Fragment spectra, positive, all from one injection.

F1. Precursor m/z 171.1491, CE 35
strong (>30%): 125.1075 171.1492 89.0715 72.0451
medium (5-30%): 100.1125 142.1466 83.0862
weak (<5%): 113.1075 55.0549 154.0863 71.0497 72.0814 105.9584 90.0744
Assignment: Likely formula C9H18N2O ([M+H]+, ion C9H19N2O+). Confidence 0.80. The spectrum may be mixed. It comes off at 14.7 min.
Peak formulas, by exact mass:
171.1492 precursor
125.1075 C7H13N2+ (loss of C2H6O)
113.1075 C6H13N2+ (loss of C3H6O)
100.1125 C6H14N+ (loss of C3H5NO)
89.0715 C3H9N2O+ (loss of C6H10)
83.0862 C6H11+ (loss of C3H8N2O)
72.0451 C3H6NO+ (loss of C6H13N)
55.0549 C4H7+

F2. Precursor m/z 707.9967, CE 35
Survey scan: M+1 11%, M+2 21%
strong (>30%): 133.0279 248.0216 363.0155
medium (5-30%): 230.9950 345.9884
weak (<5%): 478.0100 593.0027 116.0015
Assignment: Unknown. It comes off at 14.7 min.

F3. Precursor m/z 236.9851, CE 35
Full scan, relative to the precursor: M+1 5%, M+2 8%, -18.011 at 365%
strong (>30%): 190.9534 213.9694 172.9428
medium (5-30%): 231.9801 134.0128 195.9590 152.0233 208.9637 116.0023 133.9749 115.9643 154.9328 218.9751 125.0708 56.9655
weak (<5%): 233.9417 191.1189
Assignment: Reads as inorganic or metal-containing ion. Confidence 0.80. It comes off at 14.8 min.

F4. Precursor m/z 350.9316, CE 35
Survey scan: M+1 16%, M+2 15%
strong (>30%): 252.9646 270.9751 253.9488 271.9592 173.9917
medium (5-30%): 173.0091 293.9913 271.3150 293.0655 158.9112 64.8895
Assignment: Reads as inorganic or metal-containing ion. Confidence 0.80. It comes off at 14.8 min.

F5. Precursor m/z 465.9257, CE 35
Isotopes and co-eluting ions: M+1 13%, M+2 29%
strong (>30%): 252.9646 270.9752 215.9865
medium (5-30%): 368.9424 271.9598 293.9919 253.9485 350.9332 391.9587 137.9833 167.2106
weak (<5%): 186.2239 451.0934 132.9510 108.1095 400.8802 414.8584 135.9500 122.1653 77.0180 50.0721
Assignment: Reads as inorganic or metal-containing ion. Confidence 0.80. It comes off at 14.8 min.

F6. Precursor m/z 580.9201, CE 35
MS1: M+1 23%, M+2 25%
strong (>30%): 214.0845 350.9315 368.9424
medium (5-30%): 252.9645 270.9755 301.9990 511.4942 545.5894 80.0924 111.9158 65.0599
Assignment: Reads as inorganic or metal-containing ion. A better scan would help confirm this. Confidence 0.78. It comes off at 14.8 min.

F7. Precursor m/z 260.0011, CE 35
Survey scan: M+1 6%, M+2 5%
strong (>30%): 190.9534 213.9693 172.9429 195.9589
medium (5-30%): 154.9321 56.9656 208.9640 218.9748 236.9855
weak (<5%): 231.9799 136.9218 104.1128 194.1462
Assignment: Reads as inorganic or metal-containing ion. Confidence 0.80. It comes off at 14.9 min.

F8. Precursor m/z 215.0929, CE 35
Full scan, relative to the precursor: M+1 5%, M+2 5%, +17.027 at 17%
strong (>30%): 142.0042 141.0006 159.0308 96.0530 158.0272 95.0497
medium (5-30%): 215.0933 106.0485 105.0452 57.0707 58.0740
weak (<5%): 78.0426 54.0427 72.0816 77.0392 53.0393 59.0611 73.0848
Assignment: Precursor loses C4H8 to 159.0308. By mass alone: 105.0452 C6H5N2+, 95.0497 C6H7O+. It comes off at 14.9 min.

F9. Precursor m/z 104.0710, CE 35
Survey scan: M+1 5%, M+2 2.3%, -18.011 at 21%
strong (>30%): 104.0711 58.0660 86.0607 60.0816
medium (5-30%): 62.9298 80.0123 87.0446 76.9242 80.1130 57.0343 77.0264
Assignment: Likely formula C4H9NO2 ([M+H]+, ion C4H10NO2+). Confidence 0.85. It comes off at 14.9 min.
Peak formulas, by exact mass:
104.0711 precursor
87.0446 C4H7O2+ (loss of NH3)
86.0607 C4H8NO+ (loss of H2O)
60.0816 C3H10N+ (loss of CO2)
58.0660 C3H8N+ (loss of CH2O2)
57.0343 C3H5O+ (loss of CH5NO)

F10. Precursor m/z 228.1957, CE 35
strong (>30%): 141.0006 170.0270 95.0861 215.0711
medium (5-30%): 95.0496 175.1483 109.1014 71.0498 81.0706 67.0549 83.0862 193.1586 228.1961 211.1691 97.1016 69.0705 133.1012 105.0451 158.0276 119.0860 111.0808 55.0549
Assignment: The ion is C13H26NO2+. Confidence 1.00. The spectrum may be mixed. It comes off at 14.9 min.
Peak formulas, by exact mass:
228.1961 precursor
211.1691 C13H23O2+ (loss of NH3)
193.1586 C13H21O+ (loss of H2O + NH3)
175.1483 C13H19+ (loss of 2 H2O + NH3)
133.1012 C10H13+ (loss of C3H13NO2)
119.0860 C9H11+
111.0808 C7H11O+
109.1014 C8H13+
97.1016 C7H13+
95.0861 C7H11+
95.0496 C6H7O+
83.0862 C6H11+
81.0706 C6H9+
71.0498 C4H7O+
69.0705 C5H9+
67.0549 C5H7+
55.0549 C4H7+

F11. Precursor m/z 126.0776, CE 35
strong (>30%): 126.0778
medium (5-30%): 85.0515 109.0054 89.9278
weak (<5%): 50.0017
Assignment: Best ion formula, uncertain: C4H8N5+. Confidence 0.52. The spectrum may be mixed. It comes off at 15.0 min.

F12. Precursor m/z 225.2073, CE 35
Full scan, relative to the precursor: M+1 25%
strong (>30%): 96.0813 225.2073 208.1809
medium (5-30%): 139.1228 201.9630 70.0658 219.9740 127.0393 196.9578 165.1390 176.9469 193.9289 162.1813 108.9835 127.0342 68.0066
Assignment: Best ion formula, uncertain: C12H25N4+. The call may need more than this one scan. Confidence 0.83. It comes off at 15.0 min.
Structure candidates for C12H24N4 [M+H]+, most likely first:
0.10 CC1CC2NC(C)NC3NC(C)CC(N1)C23
0.08 5,12-dimethyl-1,4,8,11-tetrazacyclotetradeca-4,11-diene, CC1=NCCNCCC(C)=NCCNCC1
0.03 CC1CC2NC(C)CC3NC(C)CC(N1)N32
0.79 none of these
Peak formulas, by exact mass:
225.2073 precursor
208.1809 C12H22N3+ (loss of NH3)
165.1390 C10H17N2+ (loss of C2H8N2)
139.1228 C8H15N2+ (loss of C4H10N2)
96.0813 C6H10N+
70.0658 C4H8N+

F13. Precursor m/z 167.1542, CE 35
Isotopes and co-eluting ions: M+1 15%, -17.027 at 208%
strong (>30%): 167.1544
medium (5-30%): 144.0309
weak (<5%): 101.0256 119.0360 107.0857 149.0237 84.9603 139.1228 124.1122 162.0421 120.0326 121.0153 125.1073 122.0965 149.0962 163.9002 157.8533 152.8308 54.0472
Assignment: The ion is C10H19N2+. This ion alone may not settle the call. It comes off at 15.0 min.

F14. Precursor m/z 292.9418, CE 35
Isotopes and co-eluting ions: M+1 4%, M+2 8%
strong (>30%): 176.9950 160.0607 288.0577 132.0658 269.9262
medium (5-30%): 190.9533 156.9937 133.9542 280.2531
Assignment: Reads as inorganic or metal-containing ion. A better scan would help confirm this. Confidence 0.78. It comes off at 15.1 min.

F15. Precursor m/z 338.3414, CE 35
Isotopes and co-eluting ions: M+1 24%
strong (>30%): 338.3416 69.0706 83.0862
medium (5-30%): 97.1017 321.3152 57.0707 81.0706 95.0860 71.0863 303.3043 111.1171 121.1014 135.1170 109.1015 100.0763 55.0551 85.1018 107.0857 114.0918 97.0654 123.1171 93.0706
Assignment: Likely formula C22H43NO ([M+H]+, ion C22H44NO+). Likely class: Fatty Acyls. Confidence 0.93. It comes off at 15.1 min.
Peak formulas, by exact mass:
338.3416 precursor
321.3152 C22H41O+ (loss of NH3)
135.1170 C10H15+
123.1171 C9H15+
121.1014 C9H13+
114.0918 C6H12NO+
111.1171 C8H15+
109.1015 C8H13+
107.0857 C8H11+
100.0763 C5H10NO+
97.1017 C7H13+
97.0654 C6H9O+
95.0860 C7H11+
93.0706 C7H9+
85.1018 C6H13+
83.0862 C6H11+
81.0706 C6H9+
71.0863 C5H11+
69.0706 C5H9+
57.0707 C4H9+
55.0551 C4H7+

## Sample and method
MS platform: Q Exactive
Study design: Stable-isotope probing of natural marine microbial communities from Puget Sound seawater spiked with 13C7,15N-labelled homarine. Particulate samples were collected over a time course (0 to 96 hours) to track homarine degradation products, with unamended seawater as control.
Dose: 90 nM
Time: 24 hours
Treatment: 13C7,15N-labelled homarine
Setting: Puget Sound seawater, 8 m depth, summer
Material: marine particulate matter on filter
Latitude and longitude as deposited: 48.15 N, 123.01 W
Method: HILIC positive mode DDA
Data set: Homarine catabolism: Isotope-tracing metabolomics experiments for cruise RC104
